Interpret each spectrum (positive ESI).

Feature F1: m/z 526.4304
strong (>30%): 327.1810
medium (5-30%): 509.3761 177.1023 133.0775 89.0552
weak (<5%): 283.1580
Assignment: Ion formula probably C27H60NO8+. This scan alone may not settle the call. Retention time: 0.2 min.

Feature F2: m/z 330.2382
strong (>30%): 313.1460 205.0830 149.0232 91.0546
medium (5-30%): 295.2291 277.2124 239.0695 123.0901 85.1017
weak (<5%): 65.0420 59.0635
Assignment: By mass alone: 91.0546 C7H7+, 85.1017 C6H13+. Retention time: 2.8 min.

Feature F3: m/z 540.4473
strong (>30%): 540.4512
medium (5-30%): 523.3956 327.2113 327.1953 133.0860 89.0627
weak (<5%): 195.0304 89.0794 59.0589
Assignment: Ion formula probably C28H62NO8+. Retention time: 5.7 min.

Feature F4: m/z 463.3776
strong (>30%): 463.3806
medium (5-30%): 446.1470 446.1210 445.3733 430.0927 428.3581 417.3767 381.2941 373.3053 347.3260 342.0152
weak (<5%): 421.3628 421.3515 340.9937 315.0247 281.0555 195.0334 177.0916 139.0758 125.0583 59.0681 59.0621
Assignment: The ion is C29H51O4+. Retention time: 4.4 min.

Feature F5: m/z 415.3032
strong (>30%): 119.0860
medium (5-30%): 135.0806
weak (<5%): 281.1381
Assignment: By mass alone: 119.0860 C9H11+. Candidate ion formulas, none certain: C23H43O6+ 0.36. Retention time: 0.9 min.

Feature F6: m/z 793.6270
strong (>30%): 735.5717 [C44H80O6P+ (loss of C2H6N2)] 184.0731 [C5H15NO4P+]
medium (5-30%): 785.5847 784.5823 734.5673 185.0762
weak (<5%): 652.5332
Assignment: Tentatively the lipid SM 41:5;O2 (C46H85N2O6P, [M+H]+). Retention time: 6.7 min.

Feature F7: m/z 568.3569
strong (>30%): 551.3265 [C34H48O4P+ (loss of NH3)] 495.2648 [C30H40O4P+ (loss of C4H11N)] 439.2032 [C26H32O4P+]
medium (5-30%): 568.3515 [C34H51NO4P+ precursor] 383.1384 327.0783 [C18H16O4P+]
Assignment: Likely formula C34H47O4P ([M+NH4]+, ion C34H51NO4P+). Retention time: 5.8 min.
Candidates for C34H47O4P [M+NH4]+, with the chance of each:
bis(2,4-ditert-butylphenyl) phenyl phosphate, CC(C)(C)c1ccc(OP(=O)(Oc2ccccc2)Oc2ccc(C(C)(C)C)cc2C(C)(C)C)c(C(C)(C)C)c1 (22%)
CC(C)(C)c1ccc(OP(=O)(Oc2ccc(C(C)(C)C)cc2)Oc2ccc(C(C)(C)C)cc2C(C)(C)C)cc1 (in silico) (12%)
something else (66%)

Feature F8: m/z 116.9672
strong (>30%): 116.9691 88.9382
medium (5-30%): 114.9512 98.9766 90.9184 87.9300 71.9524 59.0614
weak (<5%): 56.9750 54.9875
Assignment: Reads as inorganic or metal-containing ion. Retention time: 3.0 min.

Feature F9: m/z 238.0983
strong (>30%): 238.0987 [C13H17ClNO+ precursor]
medium (5-30%): 167.0491 [C9H10ClN+•] 166.0418 [C9H9ClN+ (loss of C4H8O)] 156.1380 139.0296 131.0738 [C9H9N+•] 130.0647 [C9H8N+]
weak (<5%): 221.1702 220.0859 196.0373 180.0788 153.0574 150.0202 138.1268 132.0804 [C9H10N+] 117.9733 117.0618 116.9667 115.0547 [C9H7+] 103.0543 [C8H7+] 98.0960 [C6H12N+] 70.0667
Assignment: Ion formula probably C13H17ClNO+. Retention time: 0.5 min.
Candidates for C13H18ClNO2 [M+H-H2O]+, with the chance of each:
Radafaxine, CC1NC(C)(C)COC1(O)c1cccc(Cl)c1 (30%)
hydroxybupropion, CC(NC(C)(C)CO)C(=O)c1cccc(Cl)c1 (19%)
something else (51%)

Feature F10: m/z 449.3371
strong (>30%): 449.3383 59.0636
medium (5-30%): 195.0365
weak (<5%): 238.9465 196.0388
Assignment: The ion is C26H45N2O4+. This ion alone may not settle the call. Retention time: 3.1 min.

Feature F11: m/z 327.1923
strong (>30%): 119.0857 [C9H11+]
medium (5-30%): 327.1920 267.1630 235.1519 220.1249 207.1013 [C12H15O3+] 152.0593 103.0386 [C4H7O3+] 91.0548 [C7H7+]
weak (<5%): 215.0236 153.0685
Assignment: Ion formula probably C21H27O3+. Retention time: 1.6 min.

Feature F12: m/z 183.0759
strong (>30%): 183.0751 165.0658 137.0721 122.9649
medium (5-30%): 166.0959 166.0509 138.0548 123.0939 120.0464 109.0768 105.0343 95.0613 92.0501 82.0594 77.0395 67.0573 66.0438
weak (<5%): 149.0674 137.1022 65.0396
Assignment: Precursor loses NH3 to 166.0509, H2O to 165.0658, CH3NO to 138.0548. By mass alone: 109.0768 C6H9N2+, 95.0613 C5H7N2+, 92.0501 C6H6N+, 77.0395 C6H5+. Retention time: 0.4 min.

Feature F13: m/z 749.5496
strong (>30%): 608.5103 386.2779 385.2744 365.2644 364.2608 [C22H36O4+•]
medium (5-30%): 731.5206 509.2786 508.2819
Assignment: Ion formula probably C44H78O7P+. This ion alone may not settle the call. Retention time: 6.7 min.

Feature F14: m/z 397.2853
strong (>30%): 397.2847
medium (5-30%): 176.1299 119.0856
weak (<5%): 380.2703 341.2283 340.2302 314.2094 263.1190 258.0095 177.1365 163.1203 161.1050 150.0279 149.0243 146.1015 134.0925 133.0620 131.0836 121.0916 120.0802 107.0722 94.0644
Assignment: Ion formula probably C25H37N2O2+. Retention time: 0.7 min.

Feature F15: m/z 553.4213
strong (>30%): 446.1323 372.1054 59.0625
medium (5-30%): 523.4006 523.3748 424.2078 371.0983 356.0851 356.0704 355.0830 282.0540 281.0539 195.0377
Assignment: Ion formula probably C31H57N2O6+. This ion alone may not settle the call. Much of the strong signal is not assigned to this ion. Retention time: 5.2 min.

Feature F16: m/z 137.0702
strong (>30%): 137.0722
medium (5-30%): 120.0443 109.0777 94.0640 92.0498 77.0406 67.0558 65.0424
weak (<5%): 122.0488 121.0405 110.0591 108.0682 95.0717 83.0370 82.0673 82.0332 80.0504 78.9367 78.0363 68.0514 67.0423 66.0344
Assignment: Ion formula probably C7H9N2O+. The call may need more than this one scan. Retention time: 0.5 min.

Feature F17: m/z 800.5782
strong (>30%): 800.5809 [C44H83NO9P+ precursor]
medium (5-30%): 742.5538 [C42H79O8P+•] 184.0721 [C9H12O4+•]
weak (<5%): 742.5100 478.3159 [C27H44NO6+]
Assignment: Ion formula probably C44H83NO9P+. Likely class: Glycerophospholipids. Retention time: 5.9 min.

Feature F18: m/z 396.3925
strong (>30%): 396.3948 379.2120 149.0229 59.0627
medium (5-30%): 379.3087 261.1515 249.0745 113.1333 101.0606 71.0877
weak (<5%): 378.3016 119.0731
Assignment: By mass alone: 113.1333 C8H17+, 101.0606 C5H9O2+. Retention time: 5.0 min.

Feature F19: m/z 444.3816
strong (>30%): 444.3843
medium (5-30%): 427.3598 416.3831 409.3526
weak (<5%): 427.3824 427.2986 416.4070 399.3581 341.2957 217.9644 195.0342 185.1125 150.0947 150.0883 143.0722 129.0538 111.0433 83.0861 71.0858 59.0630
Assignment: By mass alone: 83.0861 C6H11+, 71.0858 C5H11+. Retention time: 5.1 min.

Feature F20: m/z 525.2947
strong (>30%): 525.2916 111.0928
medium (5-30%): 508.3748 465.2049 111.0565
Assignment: By mass alone: 111.0928 C6H11N2+, 111.0565 C5H7N2O+. Retention time: 0.6 min.

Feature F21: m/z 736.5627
strong (>30%): 678.5068 [C42H65N5NaO+ (loss of C2H6N2)]
medium (5-30%): 184.0728 [C10H11NNaO+]
Assignment: Ion formula probably C44H71N7NaO+. This scan alone may not settle the call. Retention time: 5.4 min.

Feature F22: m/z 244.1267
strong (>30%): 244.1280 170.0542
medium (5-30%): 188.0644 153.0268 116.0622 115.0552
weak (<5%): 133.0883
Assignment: Precursor loses C4H8 to 188.0644. Retention time: 0.5 min.

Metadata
Organism: Homo sapiens
Material: fasted plasma
Clinical group: bipolar disorder (type I)
Method: positive mode QTOF
Data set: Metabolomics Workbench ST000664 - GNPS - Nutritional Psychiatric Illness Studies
